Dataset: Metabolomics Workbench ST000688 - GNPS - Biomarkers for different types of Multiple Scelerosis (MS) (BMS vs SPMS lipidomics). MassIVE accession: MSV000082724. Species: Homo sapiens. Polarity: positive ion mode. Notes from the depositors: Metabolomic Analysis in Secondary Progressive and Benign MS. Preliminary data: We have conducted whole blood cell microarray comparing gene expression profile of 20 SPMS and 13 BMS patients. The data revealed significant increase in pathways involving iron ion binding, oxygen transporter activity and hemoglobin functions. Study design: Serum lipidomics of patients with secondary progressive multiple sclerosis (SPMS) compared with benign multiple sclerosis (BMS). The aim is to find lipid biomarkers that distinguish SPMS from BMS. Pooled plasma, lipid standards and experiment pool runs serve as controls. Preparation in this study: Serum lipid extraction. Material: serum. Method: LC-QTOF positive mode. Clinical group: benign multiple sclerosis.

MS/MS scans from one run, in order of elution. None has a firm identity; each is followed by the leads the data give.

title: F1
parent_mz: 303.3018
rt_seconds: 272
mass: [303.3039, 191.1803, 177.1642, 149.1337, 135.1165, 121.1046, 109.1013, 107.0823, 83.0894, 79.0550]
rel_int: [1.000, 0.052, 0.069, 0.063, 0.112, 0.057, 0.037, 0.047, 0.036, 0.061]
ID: By mass alone: 79.0550 C6H7+. No formula scored well. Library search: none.

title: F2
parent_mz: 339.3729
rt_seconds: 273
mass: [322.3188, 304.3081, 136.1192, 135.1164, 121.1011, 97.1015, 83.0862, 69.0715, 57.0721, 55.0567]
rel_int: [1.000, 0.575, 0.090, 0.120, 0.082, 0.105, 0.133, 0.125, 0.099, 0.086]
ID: By mass alone: 135.1164 C10H15+, 121.1011 C9H13+, 97.1015 C7H13+, 83.0862 C6H11+. No formula scored well. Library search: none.

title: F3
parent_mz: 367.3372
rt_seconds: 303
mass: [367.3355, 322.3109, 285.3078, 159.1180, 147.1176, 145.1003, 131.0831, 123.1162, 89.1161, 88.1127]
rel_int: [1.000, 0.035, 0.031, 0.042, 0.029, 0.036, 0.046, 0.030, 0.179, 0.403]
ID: Tentative composition C27H43+. This ion alone may not settle the call.

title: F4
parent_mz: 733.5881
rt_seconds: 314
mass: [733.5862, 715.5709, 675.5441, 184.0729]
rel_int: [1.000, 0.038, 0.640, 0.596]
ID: Ranked ion formulas (unconfirmed): C40H82N2O7P+ 0.30. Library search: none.

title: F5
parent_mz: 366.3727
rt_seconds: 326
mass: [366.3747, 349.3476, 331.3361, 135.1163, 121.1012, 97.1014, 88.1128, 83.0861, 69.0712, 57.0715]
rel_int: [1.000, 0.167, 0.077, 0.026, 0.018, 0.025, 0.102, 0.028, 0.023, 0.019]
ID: Ion C24H48NO+, likely [M+H]+ of C24H47NO; structure open. This scan alone may not settle the call.
Candidates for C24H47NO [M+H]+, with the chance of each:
- N-pentylnonadec-9-enamide, CCCCCCCCCC=CCCCCCCCC(=O)NCCCCC (0.13)
- none of these (0.87)
Fragment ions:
- m/z 83.0861 C6H11+
- m/z 88.1128 C5H14N+
- m/z 97.1014 C7H13+
- m/z 121.1012 C9H13+
- m/z 135.1163 C10H15+
- m/z 331.3361 C24H43+ (loss of H2O + NH3)
- m/z 349.3476 C24H45O+ (loss of NH3)
- m/z 366.3747 precursor

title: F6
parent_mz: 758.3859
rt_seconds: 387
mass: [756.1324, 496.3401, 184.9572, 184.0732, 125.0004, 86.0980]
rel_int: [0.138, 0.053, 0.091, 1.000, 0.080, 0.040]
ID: Ranked ion formulas (unconfirmed): C42H57NNaO10+ 0.09. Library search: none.

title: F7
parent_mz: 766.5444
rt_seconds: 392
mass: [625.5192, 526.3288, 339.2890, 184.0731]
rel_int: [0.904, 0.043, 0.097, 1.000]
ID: Tentative composition C43H77NO8P+. This scan alone may not settle the call.
Fragment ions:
- m/z 184.0731 C5H15NO4P+
- m/z 339.2890 C21H39O3+
- m/z 526.3288 C28H49NO6P+
- m/z 625.5192 C41H69O4+

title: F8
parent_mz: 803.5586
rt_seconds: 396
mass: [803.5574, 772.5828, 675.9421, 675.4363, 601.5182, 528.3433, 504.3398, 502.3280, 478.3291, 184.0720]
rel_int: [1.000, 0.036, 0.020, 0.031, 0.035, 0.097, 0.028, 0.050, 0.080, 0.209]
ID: Tentative composition C40H81N2NaO10P+. This ion alone may not settle the call.
Fragment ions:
- m/z 528.3433 C26H52NNaO6P+
- m/z 803.5574 precursor

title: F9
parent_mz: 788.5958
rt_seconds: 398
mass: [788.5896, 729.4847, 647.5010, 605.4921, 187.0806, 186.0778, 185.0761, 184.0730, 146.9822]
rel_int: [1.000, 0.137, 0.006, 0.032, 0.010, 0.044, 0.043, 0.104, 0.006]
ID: Tentative composition C47H83NO6P+.

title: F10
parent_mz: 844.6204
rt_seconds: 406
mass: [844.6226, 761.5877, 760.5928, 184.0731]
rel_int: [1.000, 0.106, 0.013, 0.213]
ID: Tentative composition C50H87NO7P+.
Fragment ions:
- m/z 184.0731 C5H15NO4P+
- m/z 844.6226 precursor

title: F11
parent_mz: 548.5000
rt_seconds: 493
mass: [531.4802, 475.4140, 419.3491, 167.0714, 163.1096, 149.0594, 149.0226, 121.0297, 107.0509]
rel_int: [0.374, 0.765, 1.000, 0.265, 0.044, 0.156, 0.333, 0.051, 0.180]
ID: [M+NH4]+ of C35H62O3; probably Irganox 1076, CCCCCCCCCCCCCCCCCCOC(=O)CCc1cc(C(C)(C)C)c(O)c(C(C)(C)C)c1 or a near isomer. Class: Fatty Acyls.
Candidates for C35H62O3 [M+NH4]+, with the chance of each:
- Irganox 1076, CCCCCCCCCCCCCCCCCCOC(=O)CCc1cc(C(C)(C)C)c(O)c(C(C)(C)C)c1 (0.76)
- octadecyl 3-(2,3-ditert-butyl-4-hydroxyphenyl)propanoate, CCCCCCCCCCCCCCCCCCOC(=O)CCc1ccc(O)c(C(C)(C)C)c1C(C)(C)C (0.03)
- none of these (0.21)
Fragment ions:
- m/z 149.0594 C9H9O2+
- m/z 419.3491 C27H47O3+
- m/z 475.4140 C31H55O3+ (loss of C4H11N)
- m/z 531.4802 C35H63O3+ (loss of NH3)

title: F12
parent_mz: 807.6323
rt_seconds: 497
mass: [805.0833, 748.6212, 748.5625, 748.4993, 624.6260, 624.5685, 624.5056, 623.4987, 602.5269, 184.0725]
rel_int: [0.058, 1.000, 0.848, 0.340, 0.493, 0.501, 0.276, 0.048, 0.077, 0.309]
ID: Likely the lipid SM 40:2;O2 (C45H89N2O6P, [M+Na]+).
Fragment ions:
- m/z 624.5056 C35H72NNaO4P+
- m/z 624.6260 C40H82NO3+
- m/z 748.5625 C42H80NNaO6P+ (loss of C3H9N)

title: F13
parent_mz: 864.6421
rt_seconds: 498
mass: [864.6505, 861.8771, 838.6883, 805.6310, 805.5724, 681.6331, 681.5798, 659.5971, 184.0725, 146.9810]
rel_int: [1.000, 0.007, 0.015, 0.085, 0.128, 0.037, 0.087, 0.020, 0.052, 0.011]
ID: A weak lead: PC 40:2, C48H92NO8P, [M+Na]+. This ion alone may not settle the call.
Fragment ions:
- m/z 146.9810 C2H5NaO4P+
- m/z 805.5724 C45H83NaO8P+ (loss of C3H9N)
- m/z 864.6505 precursor

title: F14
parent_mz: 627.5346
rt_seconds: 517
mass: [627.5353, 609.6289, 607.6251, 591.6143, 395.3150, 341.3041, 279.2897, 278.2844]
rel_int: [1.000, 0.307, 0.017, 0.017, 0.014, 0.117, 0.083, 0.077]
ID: Tentative composition C41H71O4+. This spectrum alone may not be enough to confirm it.

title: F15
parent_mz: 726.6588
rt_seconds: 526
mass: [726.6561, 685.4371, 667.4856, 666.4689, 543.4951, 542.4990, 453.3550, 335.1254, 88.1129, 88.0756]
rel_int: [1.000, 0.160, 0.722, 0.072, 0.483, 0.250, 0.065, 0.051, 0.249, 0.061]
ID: By mass alone: 88.1129 C5H14N+, 88.0756 C4H10NO+. No formula scored well. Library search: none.
